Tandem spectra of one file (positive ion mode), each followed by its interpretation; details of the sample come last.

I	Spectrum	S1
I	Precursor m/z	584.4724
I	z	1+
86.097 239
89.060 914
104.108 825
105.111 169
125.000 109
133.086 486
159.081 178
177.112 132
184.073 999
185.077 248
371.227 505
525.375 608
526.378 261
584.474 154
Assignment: By mass alone: 104.108 C5H14NO+, 89.060 C4H9O2+, 86.097 C5H12N+. Possible markers: 104.108 (choline), 89.060 (polyethylene glycol unit). Observed at 127 s.

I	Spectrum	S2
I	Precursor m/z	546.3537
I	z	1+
57.071 36
59.061 32
60.082 27
71.074 27
71.086 40
86.097 232 C5H12N+
95.086 21
104.107 999 C5H14NO+
105.111 22
146.982 252 C2H5NaO4P+
341.305 111 C21H41O3+
487.280 499 C23H45NaO7P+
488.283 81
546.352 509 C26H54NNaO7P+ (precursor)
Assignment: Ion C26H54NNaO7P+, likely [M+Na]+ of C26H54NO7P; structure open. Class: Glycerophospholipids. Observed at 125 s.

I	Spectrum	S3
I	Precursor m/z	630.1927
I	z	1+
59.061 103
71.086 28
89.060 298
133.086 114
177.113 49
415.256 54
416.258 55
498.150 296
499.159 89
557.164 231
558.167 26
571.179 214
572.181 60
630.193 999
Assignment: Precursor loses C5H8O4 to 498.150. By mass alone: 89.060 C4H9O2+, 71.086 C5H11+, 59.061 C2H7N2+. Possible markers: 89.060 (polyethylene glycol unit). Observed at 126 s.

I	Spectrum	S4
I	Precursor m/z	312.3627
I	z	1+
57.071 47 C4H9+
60.082 103 C3H10N+
67.055 18
69.071 24 C5H9+
71.086 38 C5H11+
81.071 29
83.086 25 C6H11+
85.102 12 C6H13+
95.086 26
97.102 26 C7H13+
109.102 20
111.117 13 C8H15+
299.259 46
312.362 999 C21H46N+ (precursor)
Assignment: Ion formula probably C21H46N+. Observed at 123 s.
Ranked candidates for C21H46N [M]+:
  0.18 trimethyl(octadecyl)azanium, CCCCCCCCCCCCCCCCCC[N+](C)(C)C
  0.82 none of these

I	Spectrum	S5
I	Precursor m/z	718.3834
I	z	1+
57.071 74 C4H9+
71.050 83 C4H7O+
83.050 330 C5H7O+
104.108 31
184.073 131 C5H15NO4P+
189.031 999 C7H10O4P+
190.035 33
241.062 422 C11H14O4P+
245.094 501 C11H18O4P+
401.209 757 C20H34O6P+
402.213 135
701.358 771 C35H59O10P2+
701.478 32
702.362 254
Assignment: Ion C35H62NO10P2+, likely [M+NH4]+ of C35H58O10P2; structure open. Observed at 126 s.
Ranked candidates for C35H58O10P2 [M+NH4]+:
  0.13 COP(=O)(OCC(CO)(CO)COP(=O)(OC)Oc1ccc(C(C)(C)C)cc1C(C)(C)C)Oc1ccc(C(C)(C)C)cc1C(C)(C)C (in silico)
  0.87 none of these

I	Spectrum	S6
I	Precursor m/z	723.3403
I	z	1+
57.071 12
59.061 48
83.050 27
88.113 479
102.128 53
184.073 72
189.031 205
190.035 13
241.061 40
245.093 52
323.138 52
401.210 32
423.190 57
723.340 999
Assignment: Ion formula probably C35H58NaO10P2+. This ion alone may not settle the call. Observed at 122 s.

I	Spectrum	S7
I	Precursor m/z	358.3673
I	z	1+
57.071 36 C4H9+
59.061 61
70.066 57 C4H8N+
71.086 16 C5H11+
88.076 109 C4H10NO+
106.087 78 C4H12NO2+
143.082 41
160.061 42
247.093 46
298.988 29
313.003 31
317.179 41
340.358 56 C22H46NO+
358.368 999 C22H48NO2+ (precursor)
Assignment: Ion C22H48NO2+, likely [M+H]+ of C22H47NO2; structure open. Observed at 127 s.
Ranked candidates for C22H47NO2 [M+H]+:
  0.14 Stearyldiethanolamine, CCCCCCCCCCCCCCCCCCN(CCO)CCO
  0.86 none of these

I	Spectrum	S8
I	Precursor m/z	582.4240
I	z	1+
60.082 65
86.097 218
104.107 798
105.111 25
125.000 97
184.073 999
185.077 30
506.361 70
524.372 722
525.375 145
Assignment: By mass alone: 104.107 C5H14NO+, 86.097 C5H12N+, 60.082 C3H10N+. Possible markers: 104.107 (choline). Observed at 128 s.

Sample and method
Run type: pooled QC
Title: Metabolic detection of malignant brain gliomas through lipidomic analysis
